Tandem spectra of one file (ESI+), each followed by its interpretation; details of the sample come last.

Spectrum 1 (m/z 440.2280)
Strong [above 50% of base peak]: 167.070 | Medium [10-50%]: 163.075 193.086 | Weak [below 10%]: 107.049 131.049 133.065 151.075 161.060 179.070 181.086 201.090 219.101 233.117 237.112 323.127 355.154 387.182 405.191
[M+NH4]+ of C22H30O8; best candidate, uncertain: 5,5'-Dimethoxysecoisolariciresinol, COc1cc(CC(CO)C(CO)Cc2cc(OC)c(O)c(OC)c2)cc(OC)c1O. (p = 0.54). Observed at 3.1 min.
Structure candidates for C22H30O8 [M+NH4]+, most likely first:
- 5,5'-Dimethoxysecoisolariciresinol, COc1cc(CC(CO)C(CO)Cc2cc(OC)c(O)c(OC)c2)cc(OC)c1O: 54%
- other: 46%
Peak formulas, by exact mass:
- 107.049 = C7H7O+
- 131.049 = C9H7O+
- 161.060 = C10H9O2+
- 163.075 = C10H11O2+
- 167.070 = C9H11O3+
- 181.086 = C10H13O3+
- 193.086 = C11H13O3+
- 355.154 = C21H23O5+
- 405.191 = C22H29O7+

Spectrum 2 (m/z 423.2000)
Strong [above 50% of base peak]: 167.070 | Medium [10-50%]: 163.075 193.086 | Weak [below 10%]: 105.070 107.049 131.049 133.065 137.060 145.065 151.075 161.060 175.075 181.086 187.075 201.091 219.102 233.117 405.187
[M+H]+ of C22H30O8; best candidate, uncertain: 5,5'-Dimethoxysecoisolariciresinol, COc1cc(CC(CO)C(CO)Cc2cc(OC)c(O)c(OC)c2)cc(OC)c1O. (p = 0.56). Observed at 3.1 min.
Structure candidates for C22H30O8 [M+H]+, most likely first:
- 5,5'-Dimethoxysecoisolariciresinol, COc1cc(CC(CO)C(CO)Cc2cc(OC)c(O)c(OC)c2)cc(OC)c1O: 56%
- COc1cc(CC(O)C(O)CC(O)CCc2cc(OC)c(O)c(OC)c2)ccc1O: 4%
- other: 40%
Peak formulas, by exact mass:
- 107.049 = C7H7O+
- 131.049 = C9H7O+
- 133.065 = C9H9O+
- 161.060 = C10H9O2+
- 163.075 = C10H11O2+
- 167.070 = C9H11O3+
- 181.086 = C10H13O3+
- 193.086 = C11H13O3+

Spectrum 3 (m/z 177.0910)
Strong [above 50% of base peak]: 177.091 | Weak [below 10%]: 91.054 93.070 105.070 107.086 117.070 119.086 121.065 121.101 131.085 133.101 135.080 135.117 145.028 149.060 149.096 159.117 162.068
Ion formula C11H13O2+; adduct and structure open. (p = 1.00). Observed at 3.1 min.
Structure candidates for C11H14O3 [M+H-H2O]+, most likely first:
- Methoxyeugenol, C=CCc1cc(OC)c(O)c(OC)c1: 11%
- other: 89%
Peak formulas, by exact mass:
- 91.054 = C7H7+
- 93.070 = C7H9+
- 105.070 = C8H9+
- 107.086 = C8H11+
- 117.070 = C9H9+
- 119.086 = C9H11+
- 121.065 = C8H9O+
- 131.085 = C10H11+
- 133.101 = C10H13+
- 149.060 = C9H9O2+
- 149.096 = C10H13O+
- 162.068 = C10H10O2+•
- 177.091 = C11H13O2+ precursor

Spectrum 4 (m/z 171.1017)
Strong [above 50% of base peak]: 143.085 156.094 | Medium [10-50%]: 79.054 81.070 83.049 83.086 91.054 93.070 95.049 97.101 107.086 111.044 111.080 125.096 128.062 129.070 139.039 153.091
Ion C9H15O3+, likely [M+H]+ of C9H14O3; structure open. (p = 0.75). Observed at 3.1 min.
Peak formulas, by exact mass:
- 79.054 = C6H7+
- 81.070 = C6H9+
- 83.049 = C5H7O+
- 83.086 = C6H11+
- 91.054 = C7H7+
- 93.070 = C7H9+
- 95.049 = C6H7O+
- 97.101 = C7H13+
- 107.086 = C8H11+
- 111.044 = C6H7O2+
- 111.080 = C7H11O+
- 153.091 = C9H13O2+

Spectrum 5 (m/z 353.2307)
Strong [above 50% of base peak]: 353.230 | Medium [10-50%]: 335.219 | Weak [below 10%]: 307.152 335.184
Ion formula probably C18H34NaO5+. This scan alone may not settle the call. (p = 0.85). Observed at 3.2 min.
Peak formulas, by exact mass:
- 335.219 = C18H32NaO4+
- 353.230 = C18H34NaO5+ precursor

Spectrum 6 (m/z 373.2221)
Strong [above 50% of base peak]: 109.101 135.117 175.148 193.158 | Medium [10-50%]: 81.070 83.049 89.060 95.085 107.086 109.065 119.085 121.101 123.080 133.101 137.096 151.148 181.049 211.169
Ion C19H33O7+, likely [M+H]+ of C19H32O7; structure open. (p = 0.96). Observed at 3.1 min.
Structure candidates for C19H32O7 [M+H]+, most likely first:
- CC1=CC(=O)CC(C)(C)C1CCC(C)OC1OC(CO)C(O)C(O)C1O: 12%
- other: 88%
Peak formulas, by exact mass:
- 81.070 = C6H9+
- 83.049 = C5H7O+
- 89.060 = C4H9O2+
- 95.085 = C7H11+
- 107.086 = C8H11+
- 109.065 = C7H9O+
- 109.101 = C8H13+
- 119.085 = C9H11+
- 123.080 = C8H11O+
- 133.101 = C10H13+
- 135.117 = C10H15+
- 137.096 = C9H13O+
- 151.148 = C11H19+
- 175.148 = C13H19+
- 181.049 = C9H9O4+
- 193.158 = C13H21O+
- 211.169 = C13H23O2+

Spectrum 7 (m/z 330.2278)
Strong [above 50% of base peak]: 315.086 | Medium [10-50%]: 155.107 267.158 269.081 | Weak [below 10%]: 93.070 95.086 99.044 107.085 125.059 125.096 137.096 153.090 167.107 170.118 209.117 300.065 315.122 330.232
Ion formula probably C17H32NO5+. This scan alone may not settle the call. Much of the strong signal is not assigned to this ion. Observed at 3.1 min.

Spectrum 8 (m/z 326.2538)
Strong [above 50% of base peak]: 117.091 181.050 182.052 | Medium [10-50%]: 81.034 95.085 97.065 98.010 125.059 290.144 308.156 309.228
Ion formula C15H36NO6+; adduct and structure open. Another ion of the same compound would help confirm this. Observed at 3.3 min.

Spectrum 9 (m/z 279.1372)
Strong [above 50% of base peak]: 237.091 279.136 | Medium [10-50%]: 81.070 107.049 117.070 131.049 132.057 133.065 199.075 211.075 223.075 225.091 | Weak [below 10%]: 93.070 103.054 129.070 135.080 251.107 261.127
Ion C19H19O2+, likely [M+H]+ of C19H18O2; structure open. (p = 0.81). Observed at 3.3 min.
Structure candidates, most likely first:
- Oc1ccc2cc1Oc1ccc(cc1)CCC=CC=CC2 as [M+H]+: 26%
- Oc1ccc2cc1Oc1ccc(cc1)CCC=CC(O)CC2 as [M+H-H2O]+: 4%
- other: 70%
Peak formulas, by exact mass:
- 81.070 = C6H9+
- 93.070 = C7H9+
- 103.054 = C8H7+
- 107.049 = C7H7O+
- 117.070 = C9H9+
- 129.070 = C10H9+
- 131.049 = C9H7O+
- 132.057 = C9H8O+•
- 133.065 = C9H9O+
- 199.075 = C13H11O2+
- 211.075 = C14H11O2+
- 223.075 = C15H11O2+
- 225.091 = C15H13O2+
- 237.091 = C16H13O2+
- 251.107 = C17H15O2+
- 261.127 = C19H17O+
- 279.136 = C19H19O2+ precursor

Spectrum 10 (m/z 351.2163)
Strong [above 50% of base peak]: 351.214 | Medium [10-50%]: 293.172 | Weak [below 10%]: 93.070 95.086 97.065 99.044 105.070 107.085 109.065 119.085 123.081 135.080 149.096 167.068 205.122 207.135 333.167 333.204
Ion formula C20H31O5+; adduct and structure open. This scan alone may not settle the call. (p = 0.98). Observed at 3.3 min.
Peak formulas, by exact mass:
- 93.070 = C7H9+
- 95.086 = C7H11+
- 97.065 = C6H9O+
- 99.044 = C5H7O2+
- 105.070 = C8H9+
- 107.085 = C8H11+
- 109.065 = C7H9O+
- 119.085 = C9H11+
- 123.081 = C8H11O+
- 149.096 = C10H13O+
- 205.122 = C13H17O2+
- 351.214 = C20H31O5+ precursor

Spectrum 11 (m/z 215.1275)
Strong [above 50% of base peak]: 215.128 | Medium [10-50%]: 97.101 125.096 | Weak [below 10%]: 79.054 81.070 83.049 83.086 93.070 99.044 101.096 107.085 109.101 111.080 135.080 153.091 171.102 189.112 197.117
[M+H]+ of C11H18O4; best candidate, uncertain: Ethylene azelate, O=C1CCCCCCCC(=O)OCCO1. (p = 0.52). Observed at 3.2 min.
Structure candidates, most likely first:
- Ethylene azelate, O=C1CCCCCCCC(=O)OCCO1 as [M+H]+: 52%
- 9-(2-hydroxyethoxy)-9-oxononanoic acid, O=C(O)CCCCCCCC(=O)OCCO as [M+H-H2O]+ (in silico): 5%
- other: 43%
Peak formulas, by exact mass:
- 79.054 = C6H7+
- 81.070 = C6H9+
- 83.086 = C6H11+
- 93.070 = C7H9+
- 97.101 = C7H13+
- 99.044 = C5H7O2+
- 107.085 = C8H11+
- 109.101 = C8H13+
- 189.112 = C9H17O4+
- 197.117 = C11H17O3+
- 215.128 = C11H19O4+ precursor

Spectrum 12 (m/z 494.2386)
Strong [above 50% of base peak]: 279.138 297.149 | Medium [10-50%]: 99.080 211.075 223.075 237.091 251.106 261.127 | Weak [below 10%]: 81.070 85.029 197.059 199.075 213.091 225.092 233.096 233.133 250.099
[M+NH4]+ of C25H32O9; a weak lead is OCC1OC(OC2CCc3ccc(O)c(c3)-c3cc(ccc3O)CCC(O)C2)C(O)C(O)C1O or something close to it. (p = 0.51). Observed at 3.3 min.
Structure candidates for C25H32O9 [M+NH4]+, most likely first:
- OCC1OC(OC2CCc3ccc(O)c(c3)-c3cc(ccc3O)CCC(O)C2)C(O)C(O)C1O: 26%
- other: 74%
Peak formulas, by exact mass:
- 85.029 = C4H5O2+
- 99.080 = C6H11O+
- 199.075 = C13H11O2+
- 211.075 = C14H11O2+
- 213.091 = C14H13O2+
- 223.075 = C15H11O2+
- 225.092 = C15H13O2+
- 237.091 = C16H13O2+
- 251.106 = C17H15O2+
- 261.127 = C19H17O+
- 297.149 = C19H21O3+

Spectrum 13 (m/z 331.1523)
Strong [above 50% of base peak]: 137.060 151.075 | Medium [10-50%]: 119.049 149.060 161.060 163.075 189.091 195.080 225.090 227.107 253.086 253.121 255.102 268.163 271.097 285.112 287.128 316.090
Ion C19H23O5+, likely [M+H]+ of C19H22O5; structure open. (p = 0.90). Observed at 3.1 min.
Peak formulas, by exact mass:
- 119.049 = C8H7O+
- 137.060 = C8H9O2+
- 149.060 = C9H9O2+
- 151.075 = C9H11O2+
- 161.060 = C10H9O2+
- 163.075 = C10H11O2+
- 189.091 = C12H13O2+
- 195.080 = C14H11O+
- 225.090 = C15H13O2+
- 227.107 = C15H15O2+
- 253.086 = C16H13O3+
- 253.121 = C17H17O2+
- 255.102 = C16H15O3+
- 271.097 = C16H15O4+
- 285.112 = C17H17O4+
- 287.128 = C17H19O4+

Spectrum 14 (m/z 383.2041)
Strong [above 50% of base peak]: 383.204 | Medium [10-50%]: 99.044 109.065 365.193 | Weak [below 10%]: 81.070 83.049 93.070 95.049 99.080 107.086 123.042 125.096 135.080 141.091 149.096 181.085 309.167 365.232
Ion C18H32NaO7+, likely [M+Na]+ of C18H32O7; structure open. This scan alone may not settle the call. (p = 0.74). Observed at 3.2 min.
Peak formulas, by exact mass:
- 81.070 = C6H9+
- 83.049 = C5H7O+
- 93.070 = C7H9+
- 95.049 = C6H7O+
- 99.044 = C5H7O2+
- 99.080 = C6H11O+
- 107.086 = C8H11+
- 109.065 = C7H9O+
- 123.042 = C5H8NaO2+
- 141.091 = C8H13O2+
- 149.096 = C10H13O+
- 309.167 = C15H26NaO5+
- 365.193 = C18H30NaO6+
- 383.204 = C18H32NaO7+ precursor

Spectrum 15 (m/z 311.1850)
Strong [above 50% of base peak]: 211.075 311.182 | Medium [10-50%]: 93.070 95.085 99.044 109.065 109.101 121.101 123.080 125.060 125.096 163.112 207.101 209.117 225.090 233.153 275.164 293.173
Likely calcium adduct ion: CaC11H31N2O5+. (p = 0.59). Observed at 3.2 min.

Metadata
Study organism: Homo sapiens
Mass spectrometer: Q Exactive
Preparation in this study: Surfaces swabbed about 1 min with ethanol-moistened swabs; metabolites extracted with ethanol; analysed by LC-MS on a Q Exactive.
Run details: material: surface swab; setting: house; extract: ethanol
Dataset: Homechem LCMS data
Repository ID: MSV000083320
